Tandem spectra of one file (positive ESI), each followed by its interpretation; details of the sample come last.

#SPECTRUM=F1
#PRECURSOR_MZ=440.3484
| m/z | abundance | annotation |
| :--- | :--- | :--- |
| 95.085 | 1131 | C7H11+ |
| 113.071 | 4152 | C5H9N2O+ |
| 114.055 | 1278 | C5H8NO2+ |
| 135.115 | 1828 |  |
| 136.075 | 1069 | C8H10NO+ |
| 159.075 | 9999 | C6H11N2O3+ |
| 173.132 | 1040 | C13H17+ |
| 247.242 | 1296 | C18H31+ |
| 265.252 | 2290 | C18H33O+ |
| 423.324 | 1007 |  |
$$$$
A weak lead: FA 18:1 amide of citrulline, C24H45N3O4, [M+H]+. Eluted at 6.9 min.

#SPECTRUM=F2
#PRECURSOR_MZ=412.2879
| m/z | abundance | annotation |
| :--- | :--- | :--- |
| 104.053 | 6137 | C4H10NS+ |
| 119.086 | 1545 | C9H11+ |
| 123.116 | 1609 | C9H15+ |
| 133.032 | 5942 | C5H9O2S+ |
| 150.058 | 9999 | C5H12NO2S+ |
| 159.117 | 1186 | C12H15+ |
| 318.275 | 1623 |  |
| 364.288 | 3144 |  |
| 409.310 | 1273 |  |
| 410.317 | 2314 |  |
$$$$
A weak lead: FA 18:2 amide of methionine, C23H41NO3S, [M+H]+. Eluted at 7.7 min.

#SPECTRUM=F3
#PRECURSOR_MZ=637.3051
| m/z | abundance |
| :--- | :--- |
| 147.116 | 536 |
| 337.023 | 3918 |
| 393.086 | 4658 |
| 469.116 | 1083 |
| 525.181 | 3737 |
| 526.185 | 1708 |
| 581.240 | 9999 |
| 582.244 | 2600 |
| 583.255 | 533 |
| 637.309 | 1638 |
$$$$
Ion formula probably C33H51O8P2+. Eluted at 8.1 min.

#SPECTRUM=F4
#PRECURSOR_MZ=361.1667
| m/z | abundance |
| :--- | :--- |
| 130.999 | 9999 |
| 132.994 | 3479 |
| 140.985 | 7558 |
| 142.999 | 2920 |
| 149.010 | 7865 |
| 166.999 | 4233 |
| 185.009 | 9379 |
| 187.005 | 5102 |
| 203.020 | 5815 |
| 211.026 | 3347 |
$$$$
Reads as metal adduct ion. A better scan would help confirm this. Eluted at 7.9 min.

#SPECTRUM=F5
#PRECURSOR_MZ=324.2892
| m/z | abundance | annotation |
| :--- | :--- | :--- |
| 252.267 | 1141 |  |
| 264.268 | 9999 | C18H34N+ |
| 265.272 | 2387 |  |
$$$$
Likely the lipid Cer 20:1;O2 (C20H39NO3, [M+H-H2O]+). Eluted at 7.0 min.

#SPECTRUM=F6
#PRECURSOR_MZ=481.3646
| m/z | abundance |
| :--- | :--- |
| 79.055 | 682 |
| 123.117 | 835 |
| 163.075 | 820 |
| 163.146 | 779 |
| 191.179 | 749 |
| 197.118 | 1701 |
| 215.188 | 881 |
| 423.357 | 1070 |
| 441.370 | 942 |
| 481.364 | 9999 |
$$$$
Ion formula C30H50NaO3+; adduct and structure open. A better scan would help confirm this. Eluted at 7.3 min.

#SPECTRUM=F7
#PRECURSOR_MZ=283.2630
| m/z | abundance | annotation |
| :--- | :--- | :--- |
| 93.071 | 6830 | C7H9+ |
| 95.086 | 5317 | C7H11+ |
| 97.065 | 4045 | C6H9O+ |
| 97.102 | 2693 | C7H13+ |
| 107.086 | 9999 | C8H11+ |
| 109.101 | 4733 | C8H13+ |
| 111.081 | 2719 | C7H11O+ |
| 121.102 | 8359 | C9H13+ |
| 135.117 | 7216 | C10H15+ |
| 149.133 | 5063 | C11H17+ |
$$$$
Likely formula C18H34O2 ([M+H]+, ion C18H35O2+). Eluted at 7.1 min.

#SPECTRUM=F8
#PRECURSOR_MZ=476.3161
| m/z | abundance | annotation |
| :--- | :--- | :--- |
| 91.055 | 1326 | C7H7+ |
| 105.068 | 1122 |  |
| 120.080 | 9999 | C8H10N+ |
| 131.083 | 1164 |  |
| 145.102 | 1119 | C11H13+ |
| 166.087 | 2091 |  |
| 173.131 | 1565 | C13H17+ |
| 343.197 | 4802 |  |
| 361.203 | 3220 | C24H27NO2+• |
| 474.302 | 1802 |  |
$$$$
Likely the lipid FA 22:6 amide of phenylalanine (C31H41NO3, [M+H]+). Eluted at 7.9 min.

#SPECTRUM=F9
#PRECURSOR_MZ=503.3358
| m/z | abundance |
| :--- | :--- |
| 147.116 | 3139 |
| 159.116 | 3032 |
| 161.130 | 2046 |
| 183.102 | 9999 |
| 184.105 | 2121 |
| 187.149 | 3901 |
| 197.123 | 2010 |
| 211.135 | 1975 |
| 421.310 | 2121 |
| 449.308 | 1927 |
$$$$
Ion formula C30H47O6+; adduct and structure open. A better scan would help confirm this. Eluted at 5.4 min.

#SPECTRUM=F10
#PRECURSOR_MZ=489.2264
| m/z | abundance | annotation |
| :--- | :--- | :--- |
| 93.072 | 634 |  |
| 105.070 | 9999 | C8H9+ |
| 106.075 | 954 |  |
| 119.049 | 1545 | C8H7O+ |
| 121.066 | 734 |  |
| 143.085 | 444 | C11H11+ |
| 197.120 | 582 |  |
| 198.126 | 449 |  |
| 249.110 | 1372 |  |
$$$$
Ion formula probably C30H33O6+. This ion alone may not settle the call. Eluted at 7.5 min.

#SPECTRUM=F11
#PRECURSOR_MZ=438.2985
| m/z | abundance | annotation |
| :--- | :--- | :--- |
| 113.071 | 1616 |  |
| 135.116 | 794 |  |
| 147.118 | 1030 |  |
| 159.075 | 3008 |  |
| 168.090 | 1017 |  |
| 263.238 | 1094 |  |
| 266.283 | 9999 | C18H36N+ |
| 267.288 | 2004 |  |
| 284.294 | 1252 | C18H38NO+ |
| 364.260 | 763 | C18H39NO4P+ |
$$$$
Likely the lipid LPE O-16:1 (C21H44NO6P, [M+H]+). Eluted at 6.7 min.

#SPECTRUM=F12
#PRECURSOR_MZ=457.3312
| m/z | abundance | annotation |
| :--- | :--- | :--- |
| 149.096 | 9999 | C10H13O+ |
| 159.116 | 4948 | C12H15+ |
| 173.131 | 5414 |  |
| 175.146 | 6108 |  |
| 185.131 | 8105 |  |
| 187.149 | 5629 |  |
| 189.163 | 5825 | C14H21+ |
| 231.139 | 6513 |  |
| 233.154 | 5693 | C15H21O2+ |
| 439.319 | 5351 | C29H43O3+ |
$$$$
Likely formula C29H44O4 ([M+H]+, ion C29H45O4+). Eluted at 6.4 min.
Candidates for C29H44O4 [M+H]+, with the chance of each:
- 30-Norhederagenin, C=C1CCC2(C(=O)O)CCC3(C)C(=CCC4C5(C)CCC(O)C(C)(CO)C5CCC43C)C2C1 (11%)
- CC(C)=CCCC1=C2C(CC3(C)C2CC(O)C2C4(C)CCC(O)C(C)C4CCC23C)OC1=O (4%)
- other (85%)

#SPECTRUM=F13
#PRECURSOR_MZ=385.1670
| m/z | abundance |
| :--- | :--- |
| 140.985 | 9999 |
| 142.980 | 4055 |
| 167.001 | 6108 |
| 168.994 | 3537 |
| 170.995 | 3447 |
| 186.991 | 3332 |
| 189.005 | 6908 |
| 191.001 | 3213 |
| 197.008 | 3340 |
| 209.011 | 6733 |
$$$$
Reads as metal adduct ion. Eluted at 7.8 min.

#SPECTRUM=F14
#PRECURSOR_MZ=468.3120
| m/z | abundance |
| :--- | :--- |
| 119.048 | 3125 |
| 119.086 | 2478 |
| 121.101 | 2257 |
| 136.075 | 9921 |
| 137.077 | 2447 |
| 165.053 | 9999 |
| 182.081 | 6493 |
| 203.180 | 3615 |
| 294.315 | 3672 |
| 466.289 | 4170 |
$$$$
Ion formula C29H42NO4+; adduct and structure open. A better scan would help confirm this. Eluted at 7.3 min.

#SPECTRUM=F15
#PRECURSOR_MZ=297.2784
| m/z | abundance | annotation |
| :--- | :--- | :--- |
| 93.071 | 6816 |  |
| 95.086 | 6235 | C7H11+ |
| 97.065 | 4211 | C6H9O+ |
| 97.102 | 2868 |  |
| 107.086 | 9755 | C8H11+ |
| 109.101 | 4980 | C8H13+ |
| 111.081 | 3593 | C7H11O+ |
| 121.101 | 9999 | C9H13+ |
| 135.116 | 6791 | C10H15+ |
| 149.132 | 5097 | C11H17+ |
$$$$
Likely formula C19H36O2 ([M+H]+, ion C19H37O2+). Eluted at 8.0 min.

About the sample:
Species: Mus musculus
MS platform: impact
Study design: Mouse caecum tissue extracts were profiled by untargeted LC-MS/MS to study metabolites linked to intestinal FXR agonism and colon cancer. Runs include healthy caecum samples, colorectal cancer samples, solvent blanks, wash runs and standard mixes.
Extract: methanol-water (1:1)
Method: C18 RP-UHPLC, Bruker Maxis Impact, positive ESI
Health: healthy
Material: caecum tissue
Data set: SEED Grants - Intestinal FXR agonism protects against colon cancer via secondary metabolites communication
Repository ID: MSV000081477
